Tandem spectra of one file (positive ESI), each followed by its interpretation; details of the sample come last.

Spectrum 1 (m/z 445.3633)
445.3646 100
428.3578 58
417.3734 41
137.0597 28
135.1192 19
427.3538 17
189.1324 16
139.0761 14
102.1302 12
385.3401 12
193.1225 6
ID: Best ion formula, uncertain: C29H49O3+. This scan alone may not settle the call. tR 9.2 min.

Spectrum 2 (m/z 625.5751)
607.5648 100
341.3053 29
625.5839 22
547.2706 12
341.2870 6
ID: Best ion formula, uncertain: C39H77O5+. tR 8.9 min.
Peaks: 625.5839: C39H77O5+ precursor; 607.5648: C39H75O4+ (loss of H2O); 341.3053: C21H41O3+

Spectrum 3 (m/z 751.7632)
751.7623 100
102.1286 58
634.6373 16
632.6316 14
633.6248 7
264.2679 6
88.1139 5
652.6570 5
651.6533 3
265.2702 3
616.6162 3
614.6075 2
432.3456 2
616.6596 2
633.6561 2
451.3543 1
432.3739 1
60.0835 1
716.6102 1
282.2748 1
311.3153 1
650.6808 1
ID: By mass alone: 102.1286 C6H16N+. Ranked ion formulas (unconfirmed): C48H99N2O3+ (49% of fragment height). tR 8.9 min.

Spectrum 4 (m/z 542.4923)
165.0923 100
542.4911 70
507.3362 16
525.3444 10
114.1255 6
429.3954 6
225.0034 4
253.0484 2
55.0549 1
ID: Best ion formula, uncertain: C36H64NO2+. This scan alone may not settle the call. tR 8.8 min.

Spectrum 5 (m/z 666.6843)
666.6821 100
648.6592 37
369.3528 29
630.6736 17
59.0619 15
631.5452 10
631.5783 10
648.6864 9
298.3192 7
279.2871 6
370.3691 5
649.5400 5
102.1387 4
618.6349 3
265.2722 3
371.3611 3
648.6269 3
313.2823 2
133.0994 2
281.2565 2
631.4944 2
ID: Reads as inorganic or metal-containing ion. This scan alone may not settle the call. Estimated probability 0.78. tR 9.0 min.

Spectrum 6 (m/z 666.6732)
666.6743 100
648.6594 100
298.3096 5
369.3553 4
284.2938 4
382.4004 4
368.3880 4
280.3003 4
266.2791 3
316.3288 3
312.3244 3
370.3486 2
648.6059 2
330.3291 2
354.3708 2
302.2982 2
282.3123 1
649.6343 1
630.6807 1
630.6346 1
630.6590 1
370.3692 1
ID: The ion is C43H88NO3+. This scan alone may not settle the call. tR 9.2 min.

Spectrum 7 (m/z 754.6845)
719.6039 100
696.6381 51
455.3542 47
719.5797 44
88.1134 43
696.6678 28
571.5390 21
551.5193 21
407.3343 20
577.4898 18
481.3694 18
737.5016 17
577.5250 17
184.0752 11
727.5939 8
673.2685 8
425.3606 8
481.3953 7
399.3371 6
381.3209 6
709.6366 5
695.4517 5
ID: Best ion formula, uncertain: C46H92NO6+. This scan alone may not settle the call. tR 9.2 min.

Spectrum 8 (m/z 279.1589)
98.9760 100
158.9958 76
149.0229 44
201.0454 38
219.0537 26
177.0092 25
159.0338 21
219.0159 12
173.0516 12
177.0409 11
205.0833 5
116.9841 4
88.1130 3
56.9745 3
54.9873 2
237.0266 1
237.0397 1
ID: Reads as calcium adduct ion (CaC10H27N2O4+). Estimated probability 0.73. tR 8.7 min.

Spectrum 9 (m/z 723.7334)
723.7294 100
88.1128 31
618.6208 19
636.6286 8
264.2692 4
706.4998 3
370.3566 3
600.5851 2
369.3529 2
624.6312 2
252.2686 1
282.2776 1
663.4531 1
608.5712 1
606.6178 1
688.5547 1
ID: A weak lead: Cer 46:1;O2, C46H91NO3, [M+NH4]+. Estimated probability 0.62. tR 8.7 min.
Peaks: 723.7294: C46H95N2O3+ precursor; 636.6286: C41H82NO3+ (loss of C5H13N); 624.6312: C40H82NO3+ (loss of C6H13N); 369.3529: C27H45+; 264.2692: C18H34N+; 88.1128: C5H14N+

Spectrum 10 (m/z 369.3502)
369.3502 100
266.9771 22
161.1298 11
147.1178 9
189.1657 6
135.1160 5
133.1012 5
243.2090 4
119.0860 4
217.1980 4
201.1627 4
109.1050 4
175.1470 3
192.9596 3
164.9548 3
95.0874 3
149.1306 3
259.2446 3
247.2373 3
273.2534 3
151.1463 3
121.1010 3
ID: The ion is C27H45+. tR 9.2 min.

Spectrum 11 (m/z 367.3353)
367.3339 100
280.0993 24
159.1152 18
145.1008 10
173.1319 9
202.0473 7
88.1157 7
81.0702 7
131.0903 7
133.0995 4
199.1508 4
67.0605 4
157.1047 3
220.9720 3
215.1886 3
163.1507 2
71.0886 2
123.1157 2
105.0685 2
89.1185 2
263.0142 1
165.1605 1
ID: The ion is C27H43+. This scan alone may not settle the call. tR 9.2 min.

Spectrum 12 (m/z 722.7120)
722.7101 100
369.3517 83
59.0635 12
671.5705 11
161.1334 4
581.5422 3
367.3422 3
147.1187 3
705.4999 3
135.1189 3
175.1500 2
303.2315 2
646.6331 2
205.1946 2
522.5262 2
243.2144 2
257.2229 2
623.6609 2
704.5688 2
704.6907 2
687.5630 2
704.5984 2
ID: Ranked ion formulas (unconfirmed): C50H92NO+ (30% of fragment height). tR 9.1 min.

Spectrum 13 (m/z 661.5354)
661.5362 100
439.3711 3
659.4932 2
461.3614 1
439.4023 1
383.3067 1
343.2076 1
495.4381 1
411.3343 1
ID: Best ion formula, uncertain: C39H74NaO6+. This scan alone may not settle the call. tR 8.7 min.

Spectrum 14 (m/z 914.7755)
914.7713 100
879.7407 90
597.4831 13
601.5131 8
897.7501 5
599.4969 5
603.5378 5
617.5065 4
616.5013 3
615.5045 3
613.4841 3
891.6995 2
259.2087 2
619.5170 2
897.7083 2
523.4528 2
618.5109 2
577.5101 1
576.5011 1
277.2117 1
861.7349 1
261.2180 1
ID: Precursor loses H2O + NH3 to 879.7407. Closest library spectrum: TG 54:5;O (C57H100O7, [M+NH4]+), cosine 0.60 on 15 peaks; too weak to name it. tR 9.2 min.

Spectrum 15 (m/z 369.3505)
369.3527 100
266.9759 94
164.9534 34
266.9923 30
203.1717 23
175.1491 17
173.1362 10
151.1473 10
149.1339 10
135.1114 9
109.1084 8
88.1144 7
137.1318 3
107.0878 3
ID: Best ion formula, uncertain: C27H45+. This scan alone may not settle the call. Much of the strong signal is not assigned to this ion. tR 8.9 min.

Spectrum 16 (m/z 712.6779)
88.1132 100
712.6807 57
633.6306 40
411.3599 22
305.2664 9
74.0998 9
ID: Likely formula C44H89NO5 ([M+H]+, ion C44H90NO5+). Class: Sphingolipids. This scan alone may not settle the call. Estimated probability 0.87. tR 8.9 min.
Peaks: 712.6807: C44H90NO5+ precursor; 88.1132: C5H14N+

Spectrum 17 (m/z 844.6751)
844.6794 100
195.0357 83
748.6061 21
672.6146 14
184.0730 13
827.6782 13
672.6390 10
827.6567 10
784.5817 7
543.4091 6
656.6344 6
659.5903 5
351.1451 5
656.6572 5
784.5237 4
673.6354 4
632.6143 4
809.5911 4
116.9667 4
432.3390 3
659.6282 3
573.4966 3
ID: Best ion formula, uncertain: C48H95NO8P+. Estimated probability 0.56. tR 9.0 min.
Peaks: 844.6794: C48H95NO8P+ precursor; 827.6567: C48H92O8P+ (loss of NH3); 672.6390: C41H87NO3P+; 656.6572: C41H86NO4+; 656.6344: C44H82NO2+; 184.0730: C5H15NO4P+

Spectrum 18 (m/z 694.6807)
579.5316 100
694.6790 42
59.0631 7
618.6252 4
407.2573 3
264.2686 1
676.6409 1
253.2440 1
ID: Reads as inorganic or metal-containing ion. Estimated probability 0.80. tR 8.7 min.

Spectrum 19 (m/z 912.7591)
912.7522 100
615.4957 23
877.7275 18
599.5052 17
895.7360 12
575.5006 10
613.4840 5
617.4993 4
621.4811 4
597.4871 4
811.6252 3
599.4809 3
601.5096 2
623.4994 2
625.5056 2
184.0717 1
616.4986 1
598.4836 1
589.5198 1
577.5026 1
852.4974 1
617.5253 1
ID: Precursor loses NH3 to 895.7360, H2O + NH3 to 877.7275. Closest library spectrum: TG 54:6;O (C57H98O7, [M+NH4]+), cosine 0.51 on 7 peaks; too weak to name it. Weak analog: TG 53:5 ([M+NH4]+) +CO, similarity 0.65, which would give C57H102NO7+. tR 9.1 min.

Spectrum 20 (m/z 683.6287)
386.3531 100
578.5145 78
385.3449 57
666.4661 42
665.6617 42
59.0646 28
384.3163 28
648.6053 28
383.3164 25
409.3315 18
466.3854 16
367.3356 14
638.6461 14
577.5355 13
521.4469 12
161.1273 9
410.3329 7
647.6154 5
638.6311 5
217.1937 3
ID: Best ion formula, uncertain: C41H83N2O5+. This ion alone may not settle the call. tR 8.9 min.

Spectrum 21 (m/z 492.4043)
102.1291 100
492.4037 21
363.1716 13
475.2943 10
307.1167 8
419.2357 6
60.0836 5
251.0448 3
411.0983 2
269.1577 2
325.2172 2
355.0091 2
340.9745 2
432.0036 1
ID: Best ion formula, uncertain: C30H54NO4+. This scan alone may not settle the call. tR 9.1 min.

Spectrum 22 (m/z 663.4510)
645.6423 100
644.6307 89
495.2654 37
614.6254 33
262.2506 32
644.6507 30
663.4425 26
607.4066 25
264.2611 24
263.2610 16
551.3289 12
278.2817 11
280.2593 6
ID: Best ion formula, uncertain: C42H64O4P+. This ion alone may not settle the call. Much of the strong signal is not assigned to this ion. tR 8.9 min.

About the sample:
Organism or sample type: Homo sapiens
Material: plasma
Clinical group: metabolic syndrome
Time: visit 1
Title: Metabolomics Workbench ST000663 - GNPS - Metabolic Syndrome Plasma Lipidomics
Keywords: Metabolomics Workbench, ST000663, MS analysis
